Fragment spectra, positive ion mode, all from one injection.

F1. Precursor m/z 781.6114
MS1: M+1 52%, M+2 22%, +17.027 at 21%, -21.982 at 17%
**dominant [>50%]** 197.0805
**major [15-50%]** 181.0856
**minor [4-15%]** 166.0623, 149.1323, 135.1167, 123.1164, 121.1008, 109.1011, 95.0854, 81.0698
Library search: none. No formula scored well. Small ions: 149.1323 C11H17+, 135.1167 C10H15+, 123.1164 C9H15+, 121.1008 C9H13+, 109.1011 C8H13+, 95.0854 C7H11+, 81.0698 C6H9+. Eluted at 23.6 min. Collision energy 27.5.

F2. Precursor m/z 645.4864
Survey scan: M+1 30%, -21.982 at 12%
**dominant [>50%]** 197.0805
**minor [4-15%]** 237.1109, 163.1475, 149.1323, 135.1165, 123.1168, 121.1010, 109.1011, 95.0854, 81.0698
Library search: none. Candidate ion formulas, none certain: C43H65O4+ 0.76. If right, neutral C43H64O4, [M+H]+. Assuming C43H65O4+: peaks explained: 237.1109 C13H17O4+, 197.0805 C10H13O4+, 163.1475 C12H19+, 149.1323 C11H17+, 135.1165 C10H15+, 123.1168 C9H15+, 121.1010 C9H13+, 109.1011 C8H13+, 95.0854 C7H11+, 81.0698 C6H9+. Eluted at 23.6 min. Collision energy 27.5.

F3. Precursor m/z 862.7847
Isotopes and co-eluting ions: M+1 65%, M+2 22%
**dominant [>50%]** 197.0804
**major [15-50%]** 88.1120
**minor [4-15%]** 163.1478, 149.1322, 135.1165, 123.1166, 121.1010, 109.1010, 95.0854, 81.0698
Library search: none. No formula scored well. Small ions: 163.1478 C12H19+, 149.1322 C11H17+, 135.1165 C10H15+, 123.1166 C9H15+, 121.1010 C9H13+, 109.1010 C8H13+, 95.0854 C7H11+, 88.1120 C5H14N+, 81.0698 C6H9+. Eluted at 23.6 min. Collision energy 27.5.

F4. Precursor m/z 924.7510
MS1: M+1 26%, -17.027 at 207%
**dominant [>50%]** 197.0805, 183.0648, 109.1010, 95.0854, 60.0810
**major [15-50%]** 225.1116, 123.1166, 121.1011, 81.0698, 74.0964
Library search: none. No formula scored well. Small ions: 123.1166 C9H15+, 121.1011 C9H13+, 109.1010 C8H13+, 95.0854 C7H11+, 81.0698 C6H9+, 74.0964 C4H12N+, 60.0810 C3H10N+. Eluted at 23.6 min. Collision energy 27.5.

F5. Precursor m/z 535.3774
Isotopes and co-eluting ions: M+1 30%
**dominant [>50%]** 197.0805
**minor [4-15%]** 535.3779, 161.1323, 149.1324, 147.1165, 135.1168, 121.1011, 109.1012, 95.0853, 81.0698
Tentative composition C35H51O4+. Eluted at 23.6 min. Collision energy 27.5.
Peak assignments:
81.0698 C6H9+
95.0853 C7H11+
109.1012 C8H13+
121.1011 C9H13+
135.1168 C10H15+
147.1165 C11H15+
149.1324 C11H17+
161.1323 C12H17+
197.0805 C10H13O4+
535.3779 C35H51O4+ precursor

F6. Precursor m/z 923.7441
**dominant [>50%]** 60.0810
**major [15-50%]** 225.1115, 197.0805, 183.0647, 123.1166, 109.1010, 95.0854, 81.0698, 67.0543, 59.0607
Composition C57H104KO6+; not identified further. Likely class: Glycerolipids. This ion alone may not settle the call. The spectrum may be mixed. Eluted at 23.6 min. Collision energy 27.5.
Peak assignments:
67.0543 C5H7+
81.0698 C6H9+
95.0854 C7H11+
109.1010 C8H13+
123.1166 C9H15+
183.0647 C9H11O4+
197.0805 C10H13O4+
225.1115 C12H17O4+

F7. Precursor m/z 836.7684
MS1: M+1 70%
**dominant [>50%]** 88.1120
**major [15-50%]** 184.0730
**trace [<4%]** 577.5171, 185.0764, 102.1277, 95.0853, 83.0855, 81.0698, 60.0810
Tentative composition C52H102NO6+. Eluted at 23.6 min. Collision energy 27.5.

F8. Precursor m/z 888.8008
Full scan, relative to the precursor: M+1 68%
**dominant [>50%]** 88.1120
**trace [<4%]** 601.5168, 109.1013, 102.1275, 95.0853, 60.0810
Tentative composition C56H106NO6+. Likely class: Glycerolipids. Eluted at 23.6 min. Collision energy 27.5.

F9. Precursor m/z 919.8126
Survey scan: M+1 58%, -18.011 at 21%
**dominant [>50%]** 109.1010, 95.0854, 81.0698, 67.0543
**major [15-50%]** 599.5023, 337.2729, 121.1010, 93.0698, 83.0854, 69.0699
Tentative composition C57H108NO7+. Eluted at 23.6 min. Collision energy 27.5.

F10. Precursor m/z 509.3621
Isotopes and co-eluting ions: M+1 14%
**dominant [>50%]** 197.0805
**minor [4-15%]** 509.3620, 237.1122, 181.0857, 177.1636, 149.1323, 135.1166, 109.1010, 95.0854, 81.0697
Tentative composition C33H49O4+. Eluted at 23.6 min. Collision energy 27.5.
Peak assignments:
81.0697 C6H9+
95.0854 C7H11+
109.1010 C8H13+
135.1166 C10H15+
149.1323 C11H17+
177.1636 C13H21+
181.0857 C10H13O3+
197.0805 C10H13O4+
237.1122 C13H17O4+
509.3620 C33H49O4+ precursor

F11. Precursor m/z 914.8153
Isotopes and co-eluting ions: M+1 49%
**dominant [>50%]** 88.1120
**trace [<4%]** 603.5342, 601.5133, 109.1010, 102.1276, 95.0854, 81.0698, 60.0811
Tentative composition C58H108NO6+. Eluted at 23.6 min. Collision energy 27.5.

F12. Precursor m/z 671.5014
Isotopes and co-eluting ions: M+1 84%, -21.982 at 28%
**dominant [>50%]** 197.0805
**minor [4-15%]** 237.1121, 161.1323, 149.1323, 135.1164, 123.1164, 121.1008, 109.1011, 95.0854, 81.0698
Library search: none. Candidate ion formulas, none certain: C45H67O4+ 0.75. If right, neutral C45H66O4, [M+H]+. Assuming C45H67O4+: peaks explained: 237.1121 C13H17O4+, 197.0805 C10H13O4+, 161.1323 C12H17+, 149.1323 C11H17+, 135.1164 C10H15+, 123.1164 C9H15+, 121.1008 C9H13+, 109.1011 C8H13+, 95.0854 C7H11+, 81.0698 C6H9+. Eluted at 23.6 min. Collision energy 27.5.

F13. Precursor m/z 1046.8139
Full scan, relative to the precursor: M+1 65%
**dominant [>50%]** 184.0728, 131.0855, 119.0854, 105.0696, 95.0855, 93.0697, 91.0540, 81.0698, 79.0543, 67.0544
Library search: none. No formula scored well. Small ions: 131.0855 C10H11+, 119.0854 C9H11+, 105.0696 C8H9+, 95.0855 C7H11+, 93.0697 C7H9+, 91.0540 C7H7+, 81.0698 C6H9+, 79.0543 C6H7+, 67.0544 C5H7+. Commonly read as 91.0540 (benzyl or tropylium), though other structures fit. Eluted at 23.6 min. Collision energy 27.5.

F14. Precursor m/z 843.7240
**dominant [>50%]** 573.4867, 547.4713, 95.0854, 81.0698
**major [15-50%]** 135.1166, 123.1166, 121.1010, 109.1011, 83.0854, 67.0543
Tentative composition C53H96NO6+. Eluted at 23.6 min. Collision energy 27.5.

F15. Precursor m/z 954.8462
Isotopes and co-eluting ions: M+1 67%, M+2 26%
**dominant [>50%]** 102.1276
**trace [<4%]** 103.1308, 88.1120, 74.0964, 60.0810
Tentative composition C61H112NO6+. This scan alone may not settle the call. Eluted at 23.7 min. Collision energy 27.5.

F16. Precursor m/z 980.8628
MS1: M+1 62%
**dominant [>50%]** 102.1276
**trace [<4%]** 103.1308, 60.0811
Tentative composition C63H114NO6+. Eluted at 23.7 min. Collision energy 27.5.

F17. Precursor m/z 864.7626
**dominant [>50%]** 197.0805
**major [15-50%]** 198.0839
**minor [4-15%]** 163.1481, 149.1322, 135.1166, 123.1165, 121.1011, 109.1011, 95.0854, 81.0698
Likely formula C53H98O7 ([M+NH4]+, ion C53H102NO7+). Likely class: Glycerolipids. This scan alone may not settle the call. The spectrum may be mixed. Eluted at 23.7 min. Collision energy 27.5.
Peak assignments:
81.0698 C6H9+
95.0854 C7H11+
109.1011 C8H13+
121.1011 C9H13+
123.1165 C9H15+
135.1166 C10H15+
149.1322 C11H17+
163.1481 C12H19+
197.0805 C10H13O4+

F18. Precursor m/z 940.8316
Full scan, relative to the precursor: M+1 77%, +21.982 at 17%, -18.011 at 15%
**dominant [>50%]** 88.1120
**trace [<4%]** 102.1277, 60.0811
Tentative composition C60H110NO6+. Eluted at 23.7 min. Collision energy 27.5.

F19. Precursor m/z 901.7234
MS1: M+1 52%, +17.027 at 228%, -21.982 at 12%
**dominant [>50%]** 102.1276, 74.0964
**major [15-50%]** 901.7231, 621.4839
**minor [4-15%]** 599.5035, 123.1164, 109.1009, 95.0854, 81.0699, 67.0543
Tentative composition C57H98NaO6+. Much of the strong signal is not assigned to this ion. Eluted at 23.7 min. Collision energy 27.5.

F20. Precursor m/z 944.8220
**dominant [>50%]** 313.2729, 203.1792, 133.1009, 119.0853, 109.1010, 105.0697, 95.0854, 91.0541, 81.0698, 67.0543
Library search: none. No formula scored well. Small ions: 133.1009 C10H13+, 119.0853 C9H11+, 109.1010 C8H13+, 105.0697 C8H9+, 95.0854 C7H11+, 91.0541 C7H7+, 81.0698 C6H9+, 67.0543 C5H7+. Commonly read as 91.0541 (benzyl or tropylium), though other structures fit. The spectrum may be mixed. Eluted at 23.7 min. Collision energy 27.5.

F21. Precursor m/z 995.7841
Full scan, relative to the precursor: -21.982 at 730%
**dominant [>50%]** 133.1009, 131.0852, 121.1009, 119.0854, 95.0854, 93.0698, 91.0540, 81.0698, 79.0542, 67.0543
Tentative composition C65H104NO6+. Eluted at 23.7 min. Collision energy 27.5.

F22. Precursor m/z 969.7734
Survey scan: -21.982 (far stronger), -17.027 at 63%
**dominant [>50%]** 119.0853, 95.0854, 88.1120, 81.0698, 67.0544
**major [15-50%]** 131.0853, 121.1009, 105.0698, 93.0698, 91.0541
Tentative composition C63H102NO6+. What was isolated is the M+1 isotope of that ion. Eluted at 23.7 min. Collision energy 27.5.

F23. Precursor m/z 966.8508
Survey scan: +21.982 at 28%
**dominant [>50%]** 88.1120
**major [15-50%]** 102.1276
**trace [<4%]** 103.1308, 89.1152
Tentative composition C62H112NO6+. Eluted at 23.7 min. Collision energy 27.5.

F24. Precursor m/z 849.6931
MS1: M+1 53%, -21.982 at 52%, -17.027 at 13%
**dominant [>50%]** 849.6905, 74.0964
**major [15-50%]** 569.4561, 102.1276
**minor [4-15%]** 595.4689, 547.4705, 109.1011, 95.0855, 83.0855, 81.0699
Composition C53H94NaO6+; not identified further. This scan alone may not settle the call. Eluted at 23.7 min. Collision energy 27.5.

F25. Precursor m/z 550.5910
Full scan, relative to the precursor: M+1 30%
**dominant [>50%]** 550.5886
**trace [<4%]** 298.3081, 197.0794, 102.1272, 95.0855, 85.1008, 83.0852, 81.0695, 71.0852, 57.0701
Tentative composition C37H76NO+. This spectrum alone may not be enough to confirm it. Eluted at 23.7 min. Collision energy 27.5.
Peak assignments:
57.0701 C4H9+
71.0852 C5H11+
81.0695 C6H9+
83.0852 C6H11+
85.1008 C6H13+
95.0855 C7H11+
102.1272 C6H16N+
550.5886 C37H76NO+ precursor

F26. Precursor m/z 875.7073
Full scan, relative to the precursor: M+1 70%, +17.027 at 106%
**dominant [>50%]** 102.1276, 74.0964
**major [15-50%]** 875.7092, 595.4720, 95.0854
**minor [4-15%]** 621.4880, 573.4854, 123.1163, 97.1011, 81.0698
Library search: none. No formula scored well. Small ions: 123.1163 C9H15+, 102.1276 C6H16N+, 97.1011 C7H13+, 95.0854 C7H11+, 81.0698 C6H9+, 74.0964 C4H12N+. Eluted at 23.7 min. Collision energy 27.5.

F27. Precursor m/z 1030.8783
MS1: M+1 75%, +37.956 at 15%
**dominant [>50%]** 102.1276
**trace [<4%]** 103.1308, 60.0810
Tentative composition C67H116NO6+. Eluted at 23.7 min. Collision energy 27.5.

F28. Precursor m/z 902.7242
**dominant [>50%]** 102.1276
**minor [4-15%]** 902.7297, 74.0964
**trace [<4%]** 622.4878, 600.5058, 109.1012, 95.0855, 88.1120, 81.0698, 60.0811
Tentative composition C57H98NaO6+. What was isolated is the M+1 isotope of that ion. The spectrum may be mixed. Eluted at 23.7 min. Collision energy 27.5.

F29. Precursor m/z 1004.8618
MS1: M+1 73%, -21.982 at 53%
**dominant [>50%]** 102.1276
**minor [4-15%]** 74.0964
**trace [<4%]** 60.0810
Tentative composition C65H114NO6+. Eluted at 23.7 min. Collision energy 27.5.
Peak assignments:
74.0964 C4H12N+
102.1276 C6H16N+

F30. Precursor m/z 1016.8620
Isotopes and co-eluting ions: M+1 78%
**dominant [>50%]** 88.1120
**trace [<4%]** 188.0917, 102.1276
Tentative composition C66H114NO6+. Eluted at 23.7 min. Collision energy 27.5.

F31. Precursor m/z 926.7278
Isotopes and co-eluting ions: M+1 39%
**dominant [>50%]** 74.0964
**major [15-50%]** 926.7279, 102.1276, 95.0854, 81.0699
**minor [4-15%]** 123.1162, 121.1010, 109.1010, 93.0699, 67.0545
Composition C59H98NaO6+; not identified further. What was isolated is the M+1 isotope of that ion. Eluted at 23.7 min. Collision energy 27.5.

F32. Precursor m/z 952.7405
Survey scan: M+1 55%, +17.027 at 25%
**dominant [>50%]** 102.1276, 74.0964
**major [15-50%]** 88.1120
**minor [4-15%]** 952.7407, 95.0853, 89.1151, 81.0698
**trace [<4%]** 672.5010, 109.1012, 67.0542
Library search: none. No formula scored well. Small ions: 102.1276 C6H16N+, 95.0853 C7H11+, 88.1120 C5H14N+, 74.0964 C4H12N+. Eluted at 23.7 min. Collision energy 27.5.

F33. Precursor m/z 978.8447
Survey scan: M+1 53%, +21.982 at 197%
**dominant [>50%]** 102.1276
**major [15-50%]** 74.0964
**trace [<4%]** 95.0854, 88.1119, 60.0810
Tentative composition C63H112NO6+. Eluted at 23.7 min. Collision energy 27.5.

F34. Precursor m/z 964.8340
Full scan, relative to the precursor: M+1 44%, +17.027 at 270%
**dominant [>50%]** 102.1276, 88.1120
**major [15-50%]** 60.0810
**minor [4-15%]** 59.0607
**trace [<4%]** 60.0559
Tentative composition C62H110NO6+. This scan alone may not settle the call. Eluted at 23.7 min. Collision energy 27.5.

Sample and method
MS platform: Thermo Q Exactive Orbitrap
Method: positive mode
Run type: pooled QC
Sample: treatment: Control Diet; material: Heart; genotype: WT; chromatography: Reversed phase; Imtakt Cadenza CD-C18 (150 x 2.1mm, 3um)
Study: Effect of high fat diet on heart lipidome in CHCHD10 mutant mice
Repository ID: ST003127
